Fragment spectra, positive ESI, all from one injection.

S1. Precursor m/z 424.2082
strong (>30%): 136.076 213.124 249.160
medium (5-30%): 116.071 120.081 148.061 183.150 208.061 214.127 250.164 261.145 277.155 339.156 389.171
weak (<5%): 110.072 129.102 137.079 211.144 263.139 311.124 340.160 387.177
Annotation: [M+H]+ of C20H29N3O7; a weak lead is Tyr-Leu-Glu, CC(C)CC(NC(=O)C(N)Cc1ccc(O)cc1)C(=O)NC(CCC(=O)O)C(=O)O or something close to it. Estimated probability 0.52. Retention 86 s.
Assigned peaks: m/z 389.171 C20H25N2O6+ (loss of H2O + NH3); m/z 339.156 C16H23N2O6+ (loss of C4H7NO); m/z 277.155 C15H21N2O3+ (loss of C5H9NO4); m/z 263.139 C14H19N2O3+ (loss of C6H11NO4); m/z 261.145 C11H21N2O5+ (loss of C9H9NO2); m/z 249.160 C14H21N2O2+ (loss of C6H9NO5); m/z 213.124 C10H17N2O3+; m/z 211.144 C11H19N2O2+; m/z 208.061 C10H10NO4+; m/z 183.150 C10H19N2O+; m/z 148.061 C5H10NO4+; m/z 116.071 C5H10NO2+; m/z 110.072 C5H8N3+
Candidates for C20H29N3O7 [M+H]+, with the chance of each: 0.09 Tyr-Leu-Glu, CC(C)CC(NC(=O)C(N)Cc1ccc(O)cc1)C(=O)NC(CCC(=O)O)C(=O)O; 0.06 Leu-Tyr-Glu, CC(C)CC(N)C(=O)NC(Cc1ccc(O)cc1)C(=O)NC(CCC(=O)O)C(=O)O; 0.03 Tyr-Ile-Glu, CCC(C)C(NC(=O)C(N)Cc1ccc(O)cc1)C(=O)NC(CCC(=O)O)C(=O)O; 0.82 not listed

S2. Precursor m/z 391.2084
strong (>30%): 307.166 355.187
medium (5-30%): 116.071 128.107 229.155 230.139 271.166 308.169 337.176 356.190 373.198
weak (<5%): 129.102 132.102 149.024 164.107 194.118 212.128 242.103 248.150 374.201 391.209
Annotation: Best ion formula, uncertain: C17H31N2O8+. Estimated probability 0.76. Retention 91 s.
Assigned peaks: m/z 391.209 C17H31N2O8+ (precursor); m/z 373.198 C17H29N2O7+ (loss of H2O); m/z 355.187 C17H27N2O6+ (loss of 2 H2O); m/z 337.176 C17H25N2O5+ (loss of 3 H2O); m/z 307.166 C16H23N2O4+ (loss of CH8O4); m/z 271.166 C13H23N2O4+ (loss of C4H8O4); m/z 230.139 C11H20NO4+ (loss of C6H11NO4); m/z 229.155 C11H21N2O3+ (loss of C6H10O5); m/z 128.107 C7H14NO+; m/z 116.071 C5H10NO2+

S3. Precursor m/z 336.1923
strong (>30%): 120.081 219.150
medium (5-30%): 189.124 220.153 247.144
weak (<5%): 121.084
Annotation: [M+H]+ of C17H25N3O4; a weak lead is Phe-Val-Ala, CC(NC(=O)C(NC(=O)C(N)Cc1ccccc1)C(C)C)C(=O)O or something close to it. Estimated probability 0.51. Retention 99 s.
Assigned peaks: m/z 247.144 C14H19N2O2+ (loss of C3H7NO2); m/z 219.150 C13H19N2O+ (loss of C4H7NO3); m/z 189.124 C8H17N2O3+ (loss of C9H9NO)
Candidates for C17H25N3O4 [M+H]+, with the chance of each: 0.35 Phe-Val-Ala, CC(NC(=O)C(NC(=O)C(N)Cc1ccccc1)C(C)C)C(=O)O; 0.65 not listed

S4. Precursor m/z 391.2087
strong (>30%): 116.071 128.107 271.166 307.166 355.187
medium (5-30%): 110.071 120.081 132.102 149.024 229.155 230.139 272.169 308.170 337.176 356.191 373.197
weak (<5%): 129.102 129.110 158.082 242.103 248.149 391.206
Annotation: Best ion formula, uncertain: C17H31N2O8+. This scan alone may not settle the call. Estimated probability 0.75. Retention 96 s.
Assigned peaks: m/z 391.206 C17H31N2O8+ (precursor); m/z 373.197 C17H29N2O7+ (loss of H2O); m/z 355.187 C17H27N2O6+ (loss of 2 H2O); m/z 337.176 C17H25N2O5+ (loss of 3 H2O); m/z 307.166 C16H23N2O4+ (loss of CH8O4); m/z 271.166 C13H23N2O4+ (loss of C4H8O4); m/z 230.139 C11H20NO4+ (loss of C6H11NO4); m/z 229.155 C11H21N2O3+ (loss of C6H10O5); m/z 149.024 C8H5O3+; m/z 132.102 C6H14NO2+; m/z 129.102 C6H13N2O+; m/z 128.107 C7H14NO+; m/z 116.071 C5H10NO2+

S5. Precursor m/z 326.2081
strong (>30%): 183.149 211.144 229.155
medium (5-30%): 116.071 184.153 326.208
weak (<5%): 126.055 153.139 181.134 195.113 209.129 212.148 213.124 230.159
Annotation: [M+H]+ of C16H27N3O4; a weak lead is Pro-Pro-Ile, CCC(C)C(NC(=O)C1CCCN1C(=O)C1CCCN1)C(=O)O or something close to it. Estimated probability 0.51. Retention 94 s.
Assigned peaks: m/z 326.208 C16H28N3O4+ (precursor); m/z 229.155 C11H21N2O3+ (loss of C5H7NO); m/z 213.124 C10H17N2O3+ (loss of C6H11NO); m/z 211.144 C11H19N2O2+ (loss of C5H9NO2); m/z 209.129 C11H17N2O2+ (loss of C5H11NO2); m/z 183.149 C10H19N2O+ (loss of C6H9NO3); m/z 116.071 C5H10NO2+
Candidates for C16H27N3O4 [M+H]+, with the chance of each: 0.20 Pro-Ile-Pro, CCC(C)C(NC(=O)C1CCCN1)C(=O)N1CCCC1C(=O)O; 0.11 Pro-Pro-Ile, CCC(C)C(NC(=O)C1CCCN1C(=O)C1CCCN1)C(=O)O; 0.08 Pro-Leu-Pro, CC(C)CC(NC(=O)C1CCCN1)C(=O)N1CCCC1C(=O)O; 0.05 Pro-Pro-Leu, CC(C)CC(NC(=O)C1CCCN1C(=O)C1CCCN1)C(=O)O; 0.56 not listed

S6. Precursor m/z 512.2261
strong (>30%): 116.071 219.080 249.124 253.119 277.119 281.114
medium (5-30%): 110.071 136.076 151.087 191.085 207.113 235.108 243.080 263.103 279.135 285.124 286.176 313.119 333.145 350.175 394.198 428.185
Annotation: Best ion formula, uncertain: C20H38N3O10S+. This scan alone may not settle the call. Estimated probability 0.71. Retention 95 s.
Assigned peaks: m/z 428.185 C19H30N3O6S+ (loss of CH8O4); m/z 394.198 C19H28N3O6+ (loss of CH10O4S); m/z 350.175 C14H28N3O5S+ (loss of C6H10O5); m/z 333.145 C17H21N2O5+ (loss of C3H17NO5S); m/z 286.176 C13H24N3O4+; m/z 281.114 C13H17N2O5+; m/z 279.135 C14H19N2O4+; m/z 277.119 C14H17N2O4+; m/z 263.103 C13H15N2O4+; m/z 253.119 C12H17N2O4+; m/z 249.124 C13H17N2O3+; m/z 235.108 C12H15N2O3+; m/z 207.113 C11H15N2O2+; m/z 151.087 C8H11N2O+; m/z 116.071 C5H10NO2+; m/z 110.071 C5H8N3+

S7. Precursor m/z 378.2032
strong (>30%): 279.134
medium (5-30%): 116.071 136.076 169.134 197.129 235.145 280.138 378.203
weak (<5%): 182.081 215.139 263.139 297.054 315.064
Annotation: [M+H]+ of C19H27N3O5; a weak lead is Val-Pro-Tyr, CC(C)C(N)C(=O)N1CCCC1C(=O)NC(Cc1ccc(O)cc1)C(=O)O or something close to it. Likely class: Carboxylic acids and derivatives. Estimated probability 0.63. Retention 98 s.
Assigned peaks: m/z 378.203 C19H28N3O5+ (precursor); m/z 279.134 C14H19N2O4+ (loss of C5H9NO); m/z 235.145 C13H19N2O2+ (loss of C6H9NO3); m/z 197.129 C10H17N2O2+ (loss of C9H11NO3); m/z 169.134 C9H17N2O+; m/z 116.071 C5H10NO2+
Candidates for C19H27N3O5 [M+H]+, with the chance of each: 0.63 Val-Pro-Tyr, CC(C)C(N)C(=O)N1CCCC1C(=O)NC(Cc1ccc(O)cc1)C(=O)O; 0.37 not listed

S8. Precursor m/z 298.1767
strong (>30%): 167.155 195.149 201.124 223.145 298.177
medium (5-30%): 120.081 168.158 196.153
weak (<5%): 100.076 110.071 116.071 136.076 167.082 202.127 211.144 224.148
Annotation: Best ion formula, uncertain: C14H24N3O4+. Estimated probability 0.52. Retention 94 s.
Assigned peaks: m/z 298.177 C14H24N3O4+ (precursor); m/z 223.145 C12H19N2O2+ (loss of C2H5NO2); m/z 201.124 C9H17N2O3+ (loss of C5H7NO); m/z 195.149 C11H19N2O+ (loss of C3H5NO3); m/z 167.155 C10H19N2+ (loss of C4H5NO4)

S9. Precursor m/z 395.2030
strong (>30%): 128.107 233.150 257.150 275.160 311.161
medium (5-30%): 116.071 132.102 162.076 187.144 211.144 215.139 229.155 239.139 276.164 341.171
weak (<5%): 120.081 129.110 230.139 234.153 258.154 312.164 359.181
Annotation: Best ion formula, uncertain: C16H31N2O9+. This ion alone may not settle the call. Estimated probability 0.59. Retention 86 s.
Assigned peaks: m/z 359.181 C16H27N2O7+ (loss of 2 H2O); m/z 341.171 C16H25N2O6+ (loss of 3 H2O); m/z 311.161 C15H23N2O5+ (loss of CH8O4); m/z 275.160 C12H23N2O5+ (loss of C4H8O4); m/z 257.150 C12H21N2O4+ (loss of C4H10O5); m/z 233.150 C10H21N2O4+ (loss of C6H10O5); m/z 230.139 C11H20NO4+ (loss of C5H11NO5); m/z 229.155 C11H21N2O3+ (loss of C5H10O6); m/z 215.139 C10H19N2O3+ (loss of C6H12O6); m/z 211.144 C11H19N2O2+ (loss of C5H12O7); m/z 187.144 C9H19N2O2+; m/z 162.076 C6H12NO4+; m/z 132.102 C6H14NO2+; m/z 128.107 C7H14NO+; m/z 116.071 C5H10NO2+

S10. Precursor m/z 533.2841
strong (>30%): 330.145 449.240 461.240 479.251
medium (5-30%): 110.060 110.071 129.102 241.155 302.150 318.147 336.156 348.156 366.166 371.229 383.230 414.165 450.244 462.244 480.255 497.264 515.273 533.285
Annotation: Mass differences fit H2O to 515.273, 3 H2O to 479.251. Small ions: 129.102 C6H13N2O+, 110.071 C5H8N3+, 110.060 C6H8NO+. Retention 98 s.

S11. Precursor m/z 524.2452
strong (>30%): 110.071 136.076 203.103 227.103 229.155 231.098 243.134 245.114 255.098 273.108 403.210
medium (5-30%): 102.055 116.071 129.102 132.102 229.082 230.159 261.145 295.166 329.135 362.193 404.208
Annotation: Best ion formula, uncertain: C21H38N3O12+. Estimated probability 0.54. Retention 103 s.
Assigned peaks: m/z 362.193 C15H28N3O7+ (loss of C6H10O5); m/z 329.135 C14H21N2O7+ (loss of C7H17NO5); m/z 295.166 C15H23N2O4+; m/z 273.108 C11H17N2O6+; m/z 261.145 C11H21N2O5+; m/z 255.098 C11H15N2O5+; m/z 245.114 C10H17N2O5+; m/z 243.134 C11H19N2O4+; m/z 231.098 C9H15N2O5+; m/z 229.155 C11H21N2O3+; m/z 229.082 C9H13N2O5+; m/z 227.103 C10H15N2O4+; m/z 203.103 C8H15N2O4+; m/z 132.102 C6H14NO2+; m/z 129.102 C6H13N2O+; m/z 116.071 C5H10NO2+; m/z 110.071 C5H8N3+; m/z 102.055 C4H8NO2+

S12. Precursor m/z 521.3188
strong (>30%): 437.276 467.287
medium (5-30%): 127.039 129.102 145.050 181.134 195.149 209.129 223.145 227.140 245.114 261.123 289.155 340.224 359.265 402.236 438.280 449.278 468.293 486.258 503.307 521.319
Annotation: Mass differences fit H2O to 503.307, 3 H2O to 467.287, C6H10O5 to 359.265. Small ions: 145.050 C6H9O4+, 129.102 C6H13N2O+, 127.039 C6H7O3+. Ranked ion formulas (unconfirmed): C23H45N4O9+ 0.13. Retention 87 s.

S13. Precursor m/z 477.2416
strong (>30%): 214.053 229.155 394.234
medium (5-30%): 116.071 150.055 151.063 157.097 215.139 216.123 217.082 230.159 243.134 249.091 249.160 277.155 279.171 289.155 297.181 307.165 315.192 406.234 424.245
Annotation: Small ions: 157.097 C7H13N2O2+, 116.071 C5H10NO2+. Retention 99 s.

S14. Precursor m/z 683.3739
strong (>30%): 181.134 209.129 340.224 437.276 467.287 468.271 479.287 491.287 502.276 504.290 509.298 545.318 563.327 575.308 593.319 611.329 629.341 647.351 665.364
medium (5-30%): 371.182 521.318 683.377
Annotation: Mass differences fit H2O to 665.364, 3 H2O to 629.341. Retention 103 s.

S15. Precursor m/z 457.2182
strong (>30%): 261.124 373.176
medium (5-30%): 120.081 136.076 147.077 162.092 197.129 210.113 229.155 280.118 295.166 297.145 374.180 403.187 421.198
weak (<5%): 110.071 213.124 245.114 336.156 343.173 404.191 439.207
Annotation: C21H33N2O9+; most likely C21H32N2O9 as [M+H]+. No structure assigned. This scan alone may not settle the call. Estimated probability 0.82. Retention 90 s.
Assigned peaks: m/z 439.207 C21H31N2O8+ (loss of H2O); m/z 421.198 C21H29N2O7+ (loss of 2 H2O); m/z 403.187 C21H27N2O6+ (loss of 3 H2O); m/z 373.176 C20H25N2O5+ (loss of CH8O4); m/z 297.145 C14H21N2O5+ (loss of C7H12O4); m/z 295.166 C15H23N2O4+ (loss of C6H10O5); m/z 280.118 C14H18NO5+ (loss of C7H15NO4); m/z 261.124 C14H17N2O3+ (loss of C7H16O6); m/z 245.114 C10H17N2O5+; m/z 229.155 C11H21N2O3+; m/z 213.124 C10H17N2O3+; m/z 210.113 C11H16NO3+; m/z 197.129 C10H17N2O2+; m/z 162.092 C10H12NO+; m/z 147.077 C5H11N2O3+

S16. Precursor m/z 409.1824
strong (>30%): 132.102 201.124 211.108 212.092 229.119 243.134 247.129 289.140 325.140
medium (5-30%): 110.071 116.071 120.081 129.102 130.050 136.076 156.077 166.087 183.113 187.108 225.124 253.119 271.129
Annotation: C16H29N2O10+; most likely C16H28N2O10 as [M+H]+. No structure assigned. Estimated probability 0.79. Retention 88 s.
Assigned peaks: m/z 325.140 C15H21N2O6+ (loss of CH8O4); m/z 289.140 C12H21N2O6+ (loss of C4H8O4); m/z 271.129 C12H19N2O5+ (loss of C4H10O5); m/z 247.129 C10H19N2O5+ (loss of C6H10O5); m/z 243.134 C11H19N2O4+ (loss of C5H10O6); m/z 229.119 C10H17N2O4+ (loss of C6H12O6); m/z 225.124 C11H17N2O3+ (loss of C5H12O7); m/z 212.092 C10H14NO4+ (loss of C6H15NO6); m/z 211.108 C10H15N2O3+ (loss of C6H14O7); m/z 201.124 C9H17N2O3+; m/z 187.108 C8H15N2O3+; m/z 183.113 C9H15N2O2+; m/z 166.087 C9H12NO2+; m/z 132.102 C6H14NO2+; m/z 130.050 C5H8NO3+; m/z 129.102 C6H13N2O+; m/z 116.071 C5H10NO2+

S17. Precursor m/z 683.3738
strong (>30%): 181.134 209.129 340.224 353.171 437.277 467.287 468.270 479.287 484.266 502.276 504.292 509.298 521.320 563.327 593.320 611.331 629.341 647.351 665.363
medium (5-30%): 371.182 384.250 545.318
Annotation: Mass differences fit H2O to 665.363, 2 H2O to 647.351, 3 H2O to 629.341, C6H10O5 to 521.320. Retention 97 s.

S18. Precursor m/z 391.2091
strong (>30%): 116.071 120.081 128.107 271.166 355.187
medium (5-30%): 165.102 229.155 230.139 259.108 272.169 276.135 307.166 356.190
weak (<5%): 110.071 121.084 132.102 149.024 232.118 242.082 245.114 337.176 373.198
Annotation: C17H31N2O8+; most likely C17H30N2O8 as [M+H]+. No structure assigned. This scan alone may not settle the call. Estimated probability 0.82. Retention 102 s.
Assigned peaks: m/z 373.198 C17H29N2O7+ (loss of H2O); m/z 355.187 C17H27N2O6+ (loss of 2 H2O); m/z 307.166 C16H23N2O4+ (loss of CH8O4); m/z 271.166 C13H23N2O4+ (loss of C4H8O4); m/z 259.108 C14H15N2O3+ (loss of C3H16O5); m/z 230.139 C11H20NO4+ (loss of C6H11NO4); m/z 229.155 C11H21N2O3+ (loss of C6H10O5); m/z 165.102 C9H13N2O+; m/z 128.107 C7H14NO+; m/z 116.071 C5H10NO2+

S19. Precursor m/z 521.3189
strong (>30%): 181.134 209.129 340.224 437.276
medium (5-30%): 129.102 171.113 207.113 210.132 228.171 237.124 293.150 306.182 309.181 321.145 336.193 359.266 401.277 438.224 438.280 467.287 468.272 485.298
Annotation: Best ion formula, uncertain: C23H45N4O9+. Estimated probability 0.78. Retention 100 s.
Assigned peaks: m/z 485.298 C23H41N4O7+ (loss of 2 H2O); m/z 468.272 C23H38N3O7+ (loss of 2 H2O + NH3); m/z 467.287 C23H39N4O6+ (loss of 3 H2O); m/z 401.277 C19H37N4O5+ (loss of C4H8O4); m/z 359.266 C17H35N4O4+ (loss of C6H10O5); m/z 340.224 C17H30N3O4+ (loss of C6H15NO5); m/z 237.124 C12H17N2O3+; m/z 228.171 C11H22N3O2+; m/z 209.129 C11H17N2O2+; m/z 207.113 C11H15N2O2+; m/z 181.134 C10H17N2O+; m/z 171.113 C8H15N2O2+; m/z 129.102 C6H13N2O+

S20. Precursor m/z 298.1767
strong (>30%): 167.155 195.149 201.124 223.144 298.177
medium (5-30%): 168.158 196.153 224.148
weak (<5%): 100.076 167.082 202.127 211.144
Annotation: Best ion formula, uncertain: C14H24N3O4+. Estimated probability 0.52. Retention 83 s.
Assigned peaks: m/z 298.177 C14H24N3O4+ (precursor); m/z 223.144 C12H19N2O2+ (loss of C2H5NO2); m/z 201.124 C9H17N2O3+ (loss of C5H7NO); m/z 195.149 C11H19N2O+ (loss of C3H5NO3); m/z 167.155 C10H19N2+ (loss of C4H5NO4)

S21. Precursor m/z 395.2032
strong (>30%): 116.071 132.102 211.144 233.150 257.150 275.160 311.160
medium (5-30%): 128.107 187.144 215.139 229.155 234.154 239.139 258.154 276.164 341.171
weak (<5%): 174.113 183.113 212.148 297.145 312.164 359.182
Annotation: Best ion formula, uncertain: C16H31N2O9+. Estimated probability 0.53. Retention 91 s.
Assigned peaks: m/z 359.182 C16H27N2O7+ (loss of 2 H2O); m/z 341.171 C16H25N2O6+ (loss of 3 H2O); m/z 311.160 C15H23N2O5+ (loss of CH8O4); m/z 275.160 C12H23N2O5+ (loss of C4H8O4); m/z 257.150 C12H21N2O4+ (loss of C4H10O5); m/z 233.150 C10H21N2O4+ (loss of C6H10O5); m/z 229.155 C11H21N2O3+ (loss of C5H10O6); m/z 215.139 C10H19N2O3+ (loss of C6H12O6); m/z 211.144 C11H19N2O2+ (loss of C5H12O7); m/z 187.144 C9H19N2O2+; m/z 132.102 C6H14NO2+; m/z 128.107 C7H14NO+; m/z 116.071 C5H10NO2+

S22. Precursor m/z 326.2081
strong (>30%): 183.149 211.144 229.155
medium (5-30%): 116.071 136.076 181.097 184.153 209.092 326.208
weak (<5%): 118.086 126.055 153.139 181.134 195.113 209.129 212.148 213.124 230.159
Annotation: [M+H]+ of C16H27N3O4; a weak lead is Pro-Pro-Ile, CCC(C)C(NC(=O)C1CCCN1C(=O)C1CCCN1)C(=O)O or something close to it. Likely class: Polypeptides. Estimated probability 0.51. Retention 100 s.
Assigned peaks: m/z 326.208 C16H28N3O4+ (precursor); m/z 229.155 C11H21N2O3+ (loss of C5H7NO); m/z 213.124 C10H17N2O3+ (loss of C6H11NO); m/z 211.144 C11H19N2O2+ (loss of C5H9NO2); m/z 209.092 C10H13N2O3+ (loss of C6H15NO); m/z 183.149 C10H19N2O+ (loss of C6H9NO3); m/z 181.097 C9H13N2O2+ (loss of C7H15NO2); m/z 118.086 C5H12NO2+; m/z 116.071 C5H10NO2+
Candidates for C16H27N3O4 [M+H]+, with the chance of each: 0.20 Pro-Ile-Pro, CCC(C)C(NC(=O)C1CCCN1)C(=O)N1CCCC1C(=O)O; 0.11 Pro-Pro-Ile, CCC(C)C(NC(=O)C1CCCN1C(=O)C1CCCN1)C(=O)O; 0.08 Pro-Leu-Pro, CC(C)CC(NC(=O)C1CCCN1)C(=O)N1CCCC1C(=O)O; 0.05 Pro-Pro-Leu, CC(C)CC(NC(=O)C1CCCN1C(=O)C1CCCN1)C(=O)O; 0.56 not listed

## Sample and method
Organism: Mycobacterium sp. OK889
Instrument: Q Exactive
Study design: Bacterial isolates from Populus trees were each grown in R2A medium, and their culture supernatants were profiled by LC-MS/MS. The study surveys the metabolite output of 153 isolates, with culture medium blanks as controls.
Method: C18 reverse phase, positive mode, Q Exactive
Strain: Mycobacterium sp. OK889
Medium: R2A
Extract: methanol-water (1:1)
Material: culture supernatant
Title: Populus trees 153 microbial isolates
